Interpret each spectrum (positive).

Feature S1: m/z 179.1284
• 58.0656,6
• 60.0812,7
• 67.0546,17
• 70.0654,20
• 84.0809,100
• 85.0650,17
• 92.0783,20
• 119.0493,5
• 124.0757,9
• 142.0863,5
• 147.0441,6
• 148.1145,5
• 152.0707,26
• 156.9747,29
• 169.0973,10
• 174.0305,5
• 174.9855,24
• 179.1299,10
Ion formula probably C9H15N4+. The call may need more than this one scan. Eluted at 0.3 min.
Fragment ions: 179.1299 = precursor; 84.0809 = C5H10N+ (loss of C4H5N3); 70.0654 = C4H8N+; 67.0546 = C5H7+; 60.0812 = C3H10N+; 58.0656 = C3H8N+

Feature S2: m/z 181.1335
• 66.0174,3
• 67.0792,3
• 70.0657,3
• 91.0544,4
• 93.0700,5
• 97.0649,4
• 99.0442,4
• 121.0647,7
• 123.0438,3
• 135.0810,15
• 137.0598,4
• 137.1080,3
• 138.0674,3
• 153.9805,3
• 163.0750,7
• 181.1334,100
Ion C10H17N2O+, likely [M+H]+ of C10H16N2O; structure open. Eluted at 0.5 min.
Fragment ions: 181.1334 = precursor; 137.1080 = C8H13N2+ (loss of C2H4O); 135.0810 = C9H11O+ (loss of CH6N2); 121.0647 = C8H9O+ (loss of C2H8N2); 97.0649 = C6H9O+ (loss of C4H8N2); 93.0700 = C7H9+ (loss of C3H8N2O); 91.0544 = C7H7+ (loss of C3H10N2O); 70.0657 = C4H8N+

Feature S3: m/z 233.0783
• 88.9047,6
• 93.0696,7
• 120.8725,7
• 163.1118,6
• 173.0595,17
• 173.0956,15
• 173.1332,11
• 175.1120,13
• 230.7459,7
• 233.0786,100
Composition C11H14NaO4+; not identified further. Another ion of the same compound would help confirm this. Eluted at 2.6 min.

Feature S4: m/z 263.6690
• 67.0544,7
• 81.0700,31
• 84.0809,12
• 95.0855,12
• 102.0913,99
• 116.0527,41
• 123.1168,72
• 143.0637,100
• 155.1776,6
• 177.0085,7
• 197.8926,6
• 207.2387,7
No annotation. Eluted at 2.6 min.

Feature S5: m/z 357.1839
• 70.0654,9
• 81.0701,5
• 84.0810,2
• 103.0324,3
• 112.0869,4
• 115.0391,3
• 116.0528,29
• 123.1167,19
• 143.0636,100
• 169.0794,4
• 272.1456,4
Ion formula probably C17H29N2O4S+. Another ion of the same compound would help confirm this. Eluted at 2.8 min.
Fragment ions: 169.0794 = C8H13N2S+; 143.0636 = C6H11N2S+; 123.1167 = C9H15+; 116.0528 = C5H10NS+; 81.0701 = C6H9+; 70.0654 = C4H8N+

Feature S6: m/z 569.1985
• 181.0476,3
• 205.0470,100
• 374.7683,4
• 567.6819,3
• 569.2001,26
Ion formula probably C28H34NaO11+. Eluted at 3.0 min.
Fragment ions: 569.2001 = precursor; 205.0470 = C9H10NaO4+

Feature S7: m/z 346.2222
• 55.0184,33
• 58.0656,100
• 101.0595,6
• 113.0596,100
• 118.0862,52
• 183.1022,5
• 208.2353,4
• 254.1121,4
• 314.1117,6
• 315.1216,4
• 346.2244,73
Tentative formulas, best first: C17H32NO6+ 0.77. Assuming C17H32NO6+: assigned ions: 183.1022 C10H15O3+, 118.0862 C5H12NO2+, 113.0596 C6H9O2+, 101.0595 C5H9O2+, 58.0656 C3H8N+, 55.0184 C3H3O+. Eluted at 3.3 min.

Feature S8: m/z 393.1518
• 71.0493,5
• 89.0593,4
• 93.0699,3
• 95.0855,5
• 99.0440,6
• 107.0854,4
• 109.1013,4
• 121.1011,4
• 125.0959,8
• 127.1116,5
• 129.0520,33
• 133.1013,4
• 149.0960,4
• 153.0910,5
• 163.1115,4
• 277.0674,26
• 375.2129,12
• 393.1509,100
Ion C18H26NaO8+, likely [M+Na]+ of C18H26O8; structure open. Eluted at 3.7 min.
Fragment ions: 393.1509 = precursor; 277.0674 = C12H14NaO6+; 163.1115 = C11H15O+; 153.0910 = C9H13O2+; 149.0960 = C10H13O+; 133.1013 = C10H13+; 129.0520 = C4H10NaO3+; 127.1116 = C8H15O+; 125.0959 = C8H13O+; 121.1011 = C9H13+; 109.1013 = C8H13+; 107.0854 = C8H11+; 99.0440 = C5H7O2+; 95.0855 = C7H11+; 93.0699 = C7H9+; 89.0593 = C4H9O2+; 71.0493 = C4H7O+

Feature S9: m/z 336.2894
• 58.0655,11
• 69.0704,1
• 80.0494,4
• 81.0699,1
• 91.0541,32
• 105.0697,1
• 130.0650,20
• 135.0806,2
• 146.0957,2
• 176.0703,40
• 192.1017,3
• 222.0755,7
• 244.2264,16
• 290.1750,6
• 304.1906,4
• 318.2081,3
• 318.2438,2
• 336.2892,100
Ion C21H38NO2+, likely [M]+ of C21H38NO2; structure open. Likely class: Benzene and substituted derivatives. Eluted at 3.8 min.
Fragment ions: 336.2892 = precursor; 244.2264 = C14H30NO2+ (loss of C7H8); 146.0957 = C10H12N+; 135.0806 = C9H11O+; 130.0650 = C9H8N+; 91.0541 = C7H7+; 80.0494 = C5H6N+; 58.0655 = C3H8N+
Ranked candidates for C21H38NO2 [M]+: C[N+](C)(CCCCCCCCCCC(O)CO)Cc1ccccc1 (in silico) (17%); other (83%)

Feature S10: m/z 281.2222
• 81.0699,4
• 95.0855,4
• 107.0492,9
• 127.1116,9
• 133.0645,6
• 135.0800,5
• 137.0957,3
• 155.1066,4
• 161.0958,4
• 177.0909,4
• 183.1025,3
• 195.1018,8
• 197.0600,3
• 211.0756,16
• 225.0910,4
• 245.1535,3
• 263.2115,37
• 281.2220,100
Ion C16H29N2O2+, likely [M+H]+ of C16H28N2O2; structure open. Eluted at 3.9 min.
Fragment ions: 281.2220 = precursor; 263.2115 = C16H27N2O+ (loss of H2O); 155.1066 = C9H15O2+; 137.0957 = C9H13O+; 135.0800 = C9H11O+; 133.0645 = C9H9O+; 127.1116 = C8H15O+; 107.0492 = C7H7O+; 95.0855 = C7H11+; 81.0699 = C6H9+

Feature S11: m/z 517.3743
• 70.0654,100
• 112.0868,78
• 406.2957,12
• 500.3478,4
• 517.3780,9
Tentative formulas, best first: C29H49N4O4+ 0.74. Top candidate: [M+H]+ of C29H48N4O4. Assuming C29H49N4O4+: main product ions: 406.2957 C24H40NO4+, 112.0868 C5H10N3+, 70.0654 C4H8N+. Eluted at 4.0 min.

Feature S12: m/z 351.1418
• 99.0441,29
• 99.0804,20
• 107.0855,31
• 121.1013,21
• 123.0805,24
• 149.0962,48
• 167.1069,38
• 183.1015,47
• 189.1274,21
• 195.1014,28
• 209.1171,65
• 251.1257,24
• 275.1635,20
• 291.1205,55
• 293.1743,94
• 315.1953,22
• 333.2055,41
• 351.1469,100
Ion C16H24NaO7+, likely [M+Na]+ of C16H24O7; structure open. Eluted at 4.1 min.
Fragment ions: 291.1205 = C14H20NaO5+ (loss of C2H4O2); 251.1257 = C12H20NaO4+; 209.1171 = C12H17O3+; 195.1014 = C11H15O3+; 189.1274 = C13H17O+; 183.1015 = C10H15O3+; 167.1069 = C10H15O2+; 149.0962 = C10H13O+; 123.0805 = C8H11O+; 121.1013 = C9H13+; 107.0855 = C8H11+; 99.0804 = C6H11O+; 99.0441 = C5H7O2+

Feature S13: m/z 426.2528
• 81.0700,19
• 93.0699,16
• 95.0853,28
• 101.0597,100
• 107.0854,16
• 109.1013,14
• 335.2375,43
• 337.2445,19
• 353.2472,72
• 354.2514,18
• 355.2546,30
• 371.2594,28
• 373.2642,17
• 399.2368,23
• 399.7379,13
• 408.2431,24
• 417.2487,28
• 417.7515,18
Mass differences fit H2O to 408.2431. Small ions: 109.1013 C8H13+, 107.0854 C8H11+, 101.0597 C5H9O2+, 95.0853 C7H11+, 93.0699 C7H9+, 81.0700 C6H9+. Eluted at 4.6 min.

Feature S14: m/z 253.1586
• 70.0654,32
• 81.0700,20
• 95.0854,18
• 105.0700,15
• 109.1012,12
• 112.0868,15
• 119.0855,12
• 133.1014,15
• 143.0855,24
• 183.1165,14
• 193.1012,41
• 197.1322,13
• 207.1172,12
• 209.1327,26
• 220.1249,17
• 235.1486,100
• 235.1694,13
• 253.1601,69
Mass differences fit H2O to 235.1486, C2H6O to 207.1172. Small ions: 143.0855 C11H11+, 133.1014 C10H13+, 119.0855 C9H11+, 109.1012 C8H13+, 105.0700 C8H9+, 95.0854 C7H11+, 81.0700 C6H9+. Eluted at 4.6 min.

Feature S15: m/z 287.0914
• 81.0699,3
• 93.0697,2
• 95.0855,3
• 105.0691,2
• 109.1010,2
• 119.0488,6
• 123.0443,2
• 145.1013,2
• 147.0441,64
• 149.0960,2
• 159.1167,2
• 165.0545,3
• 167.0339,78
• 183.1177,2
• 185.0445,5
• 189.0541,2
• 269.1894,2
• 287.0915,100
Likely Sakuranetin, COc1cc(O)c2c(c1)OC(c1ccc(O)cc1)CC2=O (C16H14O5, [M+H]+). Likely class: Flavonoids. Eluted at 5.1 min.
Fragment ions: 287.0915 = precursor; 185.0445 = C8H9O5+; 167.0339 = C8H7O4+; 147.0441 = C9H7O2+; 119.0488 = C8H7O+
Ranked candidates for C16H14O5 [M+H]+: Sakuranetin, COc1cc(O)c2c(c1)OC(c1ccc(O)cc1)CC2=O (72%); other (28%)

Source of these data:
Source given for the study: environmental samples
Instrument: Q Exactive
Preparation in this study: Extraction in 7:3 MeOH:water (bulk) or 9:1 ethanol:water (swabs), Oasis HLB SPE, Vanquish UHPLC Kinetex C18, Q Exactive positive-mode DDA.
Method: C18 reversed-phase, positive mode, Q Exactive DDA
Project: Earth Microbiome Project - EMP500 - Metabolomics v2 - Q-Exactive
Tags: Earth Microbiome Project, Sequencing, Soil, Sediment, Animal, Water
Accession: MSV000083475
